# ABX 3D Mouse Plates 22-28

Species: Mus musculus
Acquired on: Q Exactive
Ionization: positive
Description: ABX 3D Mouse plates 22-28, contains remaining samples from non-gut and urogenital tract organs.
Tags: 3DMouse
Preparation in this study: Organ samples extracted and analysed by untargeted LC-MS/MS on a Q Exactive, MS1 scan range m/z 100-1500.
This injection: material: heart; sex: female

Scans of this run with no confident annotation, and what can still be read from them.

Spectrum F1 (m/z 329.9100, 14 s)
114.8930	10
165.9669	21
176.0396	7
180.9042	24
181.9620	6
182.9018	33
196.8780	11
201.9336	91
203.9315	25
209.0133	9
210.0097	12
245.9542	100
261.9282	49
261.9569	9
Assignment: Reads as inorganic or metal-containing ion.

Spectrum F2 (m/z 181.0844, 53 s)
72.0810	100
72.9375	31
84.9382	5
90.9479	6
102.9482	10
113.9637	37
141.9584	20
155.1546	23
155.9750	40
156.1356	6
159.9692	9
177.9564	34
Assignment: Fragments with one fitting formula: 72.0810 C4H10N+.

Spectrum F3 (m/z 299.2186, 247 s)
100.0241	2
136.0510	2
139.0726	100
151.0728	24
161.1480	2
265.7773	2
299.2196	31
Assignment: Ion C13H27N6O2+, likely [M+H]+ of C13H26N6O2; structure open. A better scan would help confirm this.
Structure candidates for C13H26N6O2 [M+H]+, most likely first: 0.34 2-N,4-N-bis(butoxymethyl)-1,3,5-triazine-2,4,6-triamine, CCCCOCNc1nc(N)nc(NCOCCCC)n1 | 0.18 2-N,2-N-bis(butoxymethyl)-1,3,5-triazine-2,4,6-triamine, CCCCOCN(COCCCC)c1nc(N)nc(N)n1 | 0.48 other

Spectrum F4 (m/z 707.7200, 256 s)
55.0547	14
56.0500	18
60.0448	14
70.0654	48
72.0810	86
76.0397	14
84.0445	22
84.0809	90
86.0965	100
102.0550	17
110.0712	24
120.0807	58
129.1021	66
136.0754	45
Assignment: Formula candidates: C49H91N2+ 0.12. Fragments with one fitting formula: 129.1021 C6H13N2O+, 120.0807 C8H10N+, 110.0712 C5H8N3+, 102.0550 C4H8NO2+, 86.0965 C5H12N+, 84.0809 C5H10N+, 84.0445 C4H6NO+, 76.0397 C2H6NO2+, 72.0810 C4H10N+, 70.0654 C4H8N+, 60.0448 C2H6NO+, 56.0500 C3H6N+, 55.0547 C4H7+.

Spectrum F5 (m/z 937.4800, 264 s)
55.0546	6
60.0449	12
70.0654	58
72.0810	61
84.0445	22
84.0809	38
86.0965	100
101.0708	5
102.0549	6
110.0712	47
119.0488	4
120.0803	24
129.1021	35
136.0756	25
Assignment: Fragments with one fitting formula: 136.0756 C8H10NO+, 129.1021 C6H13N2O+, 120.0803 C8H10N+, 110.0712 C5H8N3+, 102.0549 C4H8NO2+, 86.0965 C5H12N+, 84.0809 C5H10N+, 84.0445 C4H6NO+, 72.0810 C4H10N+, 70.0654 C4H8N+, 60.0449 C2H6NO+, 55.0546 C4H7+.

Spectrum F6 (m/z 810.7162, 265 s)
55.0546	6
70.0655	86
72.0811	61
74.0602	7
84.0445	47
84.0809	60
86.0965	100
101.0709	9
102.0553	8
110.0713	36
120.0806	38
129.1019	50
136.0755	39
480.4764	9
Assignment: Fragments with one fitting formula: 136.0755 C8H10NO+, 120.0806 C8H10N+, 110.0713 C5H8N3+, 102.0553 C4H8NO2+, 101.0709 C4H9N2O+, 86.0965 C5H12N+, 84.0809 C5H10N+, 84.0445 C4H6NO+, 74.0602 C3H8NO+, 72.0811 C4H10N+, 70.0655 C4H8N+, 55.0546 C4H7+.

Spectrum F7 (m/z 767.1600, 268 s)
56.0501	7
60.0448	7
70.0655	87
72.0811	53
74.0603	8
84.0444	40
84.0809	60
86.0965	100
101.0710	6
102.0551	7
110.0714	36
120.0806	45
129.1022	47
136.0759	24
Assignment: Fragments with one fitting formula: 136.0759 C8H10NO+, 129.1022 C6H13N2O+, 120.0806 C8H10N+, 110.0714 C5H8N3+, 102.0551 C4H8NO2+, 101.0710 C4H9N2O+, 86.0965 C5H12N+, 84.0809 C5H10N+, 84.0444 C4H6NO+, 74.0603 C3H8NO+, 72.0811 C4H10N+, 70.0655 C4H8N+, 60.0448 C2H6NO+, 56.0501 C3H6N+.

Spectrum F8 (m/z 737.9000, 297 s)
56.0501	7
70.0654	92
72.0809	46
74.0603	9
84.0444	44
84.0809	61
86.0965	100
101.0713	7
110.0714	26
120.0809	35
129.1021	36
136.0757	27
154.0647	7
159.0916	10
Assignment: Fragments with one fitting formula: 159.0916 C10H11N2+, 136.0757 C8H10NO+, 129.1021 C6H13N2O+, 120.0809 C8H10N+, 110.0714 C5H8N3+, 101.0713 C4H9N2O+, 86.0965 C5H12N+, 84.0809 C5H10N+, 84.0444 C4H6NO+, 74.0603 C3H8NO+, 72.0809 C4H10N+, 70.0654 C4H8N+, 56.0501 C3H6N+.

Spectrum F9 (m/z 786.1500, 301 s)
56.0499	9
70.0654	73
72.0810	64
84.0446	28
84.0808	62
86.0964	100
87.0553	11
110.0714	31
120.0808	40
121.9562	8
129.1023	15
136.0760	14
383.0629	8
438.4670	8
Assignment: Fragments with one fitting formula: 136.0760 C8H10NO+, 129.1023 C6H13N2O+, 120.0808 C8H10N+, 110.0714 C5H8N3+, 87.0553 C3H7N2O+, 86.0964 C5H12N+, 84.0808 C5H10N+, 84.0446 C4H6NO+, 72.0810 C4H10N+, 70.0654 C4H8N+, 56.0499 C3H6N+.

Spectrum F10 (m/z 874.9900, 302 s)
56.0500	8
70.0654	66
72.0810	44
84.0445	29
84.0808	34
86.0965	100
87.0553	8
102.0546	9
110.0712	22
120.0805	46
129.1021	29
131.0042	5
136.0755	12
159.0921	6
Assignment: Fragments with one fitting formula: 159.0921 C10H11N2+, 136.0755 C8H10NO+, 129.1021 C6H13N2O+, 120.0805 C8H10N+, 110.0712 C5H8N3+, 102.0546 C4H8NO2+, 87.0553 C3H7N2O+, 86.0965 C5H12N+, 84.0808 C5H10N+, 84.0445 C4H6NO+, 72.0810 C4H10N+, 70.0654 C4H8N+, 56.0500 C3H6N+.

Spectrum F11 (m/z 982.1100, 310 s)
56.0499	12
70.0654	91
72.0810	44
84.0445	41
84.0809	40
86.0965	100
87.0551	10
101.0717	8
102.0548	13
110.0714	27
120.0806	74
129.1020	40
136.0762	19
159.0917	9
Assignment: Fragments with one fitting formula: 159.0917 C10H11N2+, 136.0762 C8H10NO+, 120.0806 C8H10N+, 110.0714 C5H8N3+, 102.0548 C4H8NO2+, 101.0717 C4H9N2O+, 87.0551 C3H7N2O+, 86.0965 C5H12N+, 84.0809 C5H10N+, 84.0445 C4H6NO+, 72.0810 C4H10N+, 70.0654 C4H8N+, 56.0499 C3H6N+.

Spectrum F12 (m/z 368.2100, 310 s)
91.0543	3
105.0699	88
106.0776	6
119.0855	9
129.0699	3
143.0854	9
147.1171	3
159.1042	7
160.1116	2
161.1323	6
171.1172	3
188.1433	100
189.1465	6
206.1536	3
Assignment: Formula candidates: C19H31ClN3O2+ 0.09. Fragments with one fitting formula: 161.1323 C12H17+, 143.0854 C11H11+, 119.0855 C9H11+, 105.0699 C8H9+.

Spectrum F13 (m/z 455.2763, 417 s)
57.0703	9	C4H9+
69.0705	2	C5H9+
71.0859	5	C5H11+
81.0699	2	C6H9+
85.1012	2	C6H13+
87.0441	15	C4H7O2+
95.0794	2
95.0855	4	C7H11+
109.1017	2	C8H13+
115.0392	11	C5H7O3+
184.0726	3	C9H12O4+•
341.3058	2
455.2773	100	C26H40NaO5+ (precursor)
Assignment: Tentatively CC(C)c1ccc2c(c1)CCC1C(C)(C(=O)OCCOCCOCCO)CCCC21C (C26H40O5, [M+Na]+). Class: Prenol lipids. This ion alone may not settle the call.

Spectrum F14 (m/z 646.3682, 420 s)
53.0070	6
86.0965	30	C5H12N+
89.0597	11	C4H9O2+
124.9992	7
146.9819	15	C2H5NaO4P+
184.0729	100
246.9937	6
463.2972	8	C27H44O4P+ (C3H14NNaO6 lost)
587.2980	9	C27H49NaO10P+ (C3H9N lost)
593.2393	7
Assignment: Best ion formula, uncertain: C30H58NNaO10P+.

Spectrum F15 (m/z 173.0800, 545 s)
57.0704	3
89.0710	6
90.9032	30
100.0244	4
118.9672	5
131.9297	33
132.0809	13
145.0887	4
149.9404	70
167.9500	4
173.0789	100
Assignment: No confident match or formula.

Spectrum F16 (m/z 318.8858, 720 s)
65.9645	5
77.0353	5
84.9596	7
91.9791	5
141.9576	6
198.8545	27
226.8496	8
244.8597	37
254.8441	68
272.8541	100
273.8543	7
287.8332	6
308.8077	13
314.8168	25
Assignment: Reads as inorganic or metal-containing ion.
